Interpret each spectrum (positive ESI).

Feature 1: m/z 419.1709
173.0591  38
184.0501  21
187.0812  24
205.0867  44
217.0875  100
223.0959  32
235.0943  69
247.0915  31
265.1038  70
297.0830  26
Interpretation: Ion formula C22H27O8+; adduct and structure open. A better scan would help confirm this. It comes off at 3.2 min.

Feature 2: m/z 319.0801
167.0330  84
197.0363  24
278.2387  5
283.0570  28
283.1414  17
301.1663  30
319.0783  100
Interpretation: Tentative composition C16H15O7+. It comes off at 3.2 min.

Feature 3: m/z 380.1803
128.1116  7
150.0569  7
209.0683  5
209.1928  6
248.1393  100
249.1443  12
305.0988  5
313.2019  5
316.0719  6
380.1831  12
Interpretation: [M+H]+ of C18H25N3O6; best candidate, uncertain: CCCCCC(=O)Cc1cnc2ccn(C3OC(CO)C(O)C3O)c(=O)n12. A better scan would help confirm this. Confidence 0.66. It comes off at 3.2 min.
Possible structures for C18H25N3O6 [M+H]+ (probability): 0.66 CCCCCC(=O)Cc1cnc2ccn(C3OC(CO)C(O)C3O)c(=O)n12 | 0.34 none of these
Peak assignments: m/z 248.1393 C13H18N3O2+ | m/z 380.1831 precursor

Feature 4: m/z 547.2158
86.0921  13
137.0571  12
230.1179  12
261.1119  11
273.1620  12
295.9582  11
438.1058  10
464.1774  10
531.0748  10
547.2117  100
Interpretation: Tentative composition C26H36NaO11+. Another ion of the same compound would help confirm this. It comes off at 3.2 min.

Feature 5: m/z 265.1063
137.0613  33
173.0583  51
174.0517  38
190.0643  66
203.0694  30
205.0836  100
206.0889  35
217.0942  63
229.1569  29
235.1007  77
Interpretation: Tentative composition C12H18NaO5+. A better scan would help confirm this. It comes off at 3.2 min.

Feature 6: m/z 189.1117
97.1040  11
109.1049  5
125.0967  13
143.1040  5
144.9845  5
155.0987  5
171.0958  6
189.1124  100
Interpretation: Ion C9H17O4+, likely [M+H]+ of C9H16O4; structure open. It comes off at 3.3 min.

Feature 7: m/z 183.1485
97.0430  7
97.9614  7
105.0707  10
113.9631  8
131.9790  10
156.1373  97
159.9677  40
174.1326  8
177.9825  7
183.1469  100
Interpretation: Losses from the precursor: HCN to 156.1373. It comes off at 3.4 min.

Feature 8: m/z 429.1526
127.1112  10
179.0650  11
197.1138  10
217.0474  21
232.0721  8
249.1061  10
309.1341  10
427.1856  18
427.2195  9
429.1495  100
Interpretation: Tentative composition C21H26NaO8+. A better scan would help confirm this. It comes off at 3.3 min.

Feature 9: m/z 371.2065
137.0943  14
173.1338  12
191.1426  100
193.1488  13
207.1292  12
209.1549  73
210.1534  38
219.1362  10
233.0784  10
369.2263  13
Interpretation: Tentative composition C19H31O7+. Confidence 0.64. It comes off at 3.2 min.
Peak assignments: m/z 191.1426 C13H19O+ | m/z 209.1549 C13H21O2+ | m/z 219.1362 C14H19O2+

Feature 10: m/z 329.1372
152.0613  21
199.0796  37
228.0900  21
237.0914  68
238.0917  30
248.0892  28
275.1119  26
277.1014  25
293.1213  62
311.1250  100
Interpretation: Ion C19H21O5+, likely [M+H]+ of C19H20O5; structure open. Much of the strong signal is not assigned to this ion. It comes off at 3.2 min.

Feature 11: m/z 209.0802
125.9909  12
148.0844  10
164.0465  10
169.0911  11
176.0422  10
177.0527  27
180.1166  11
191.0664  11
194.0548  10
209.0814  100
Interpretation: Ion C11H13O4+, likely [M+H]+ of C11H12O4; structure open. It comes off at 3.3 min.

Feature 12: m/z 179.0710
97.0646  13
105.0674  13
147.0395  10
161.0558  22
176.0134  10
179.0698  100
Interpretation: Ion C10H11O3+, likely [M+H]+ of C10H10O3; structure open. It comes off at 3.2 min.

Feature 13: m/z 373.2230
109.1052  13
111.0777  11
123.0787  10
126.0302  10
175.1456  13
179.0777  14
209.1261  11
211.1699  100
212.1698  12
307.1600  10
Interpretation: Ion C19H33O7+, likely [M+H]+ of C19H32O7; structure open. Confidence 0.80. It comes off at 3.3 min.
Possible structures for C19H32O7 [M+H]+ (probability): 0.12 Megastigm-5-en-4-one 9-glucoside, CC1=C(CCC(C)OC2OC(CO)C(O)C(O)C2O)C(C)(C)CCC1=O | 0.88 none of these
Peak assignments: m/z 211.1699 C13H23O2+

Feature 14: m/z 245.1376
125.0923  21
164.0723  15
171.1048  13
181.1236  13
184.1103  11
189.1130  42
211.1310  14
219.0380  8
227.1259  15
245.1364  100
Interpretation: Ion formula C12H21O5+; adduct and structure open. A better scan would help confirm this. It comes off at 3.2 min.

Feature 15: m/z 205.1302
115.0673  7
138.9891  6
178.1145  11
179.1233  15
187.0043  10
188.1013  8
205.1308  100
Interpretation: Tentative composition C10H18N2NaO+. A better scan would help confirm this. It comes off at 3.4 min.

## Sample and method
Source: Homo sapiens
Instrument: maXis
Study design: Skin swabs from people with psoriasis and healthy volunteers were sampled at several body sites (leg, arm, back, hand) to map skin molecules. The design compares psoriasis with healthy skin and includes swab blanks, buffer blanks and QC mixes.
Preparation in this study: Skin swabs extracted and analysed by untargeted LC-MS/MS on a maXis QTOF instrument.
Material: skin swab
Clinical group: psoriasis
Data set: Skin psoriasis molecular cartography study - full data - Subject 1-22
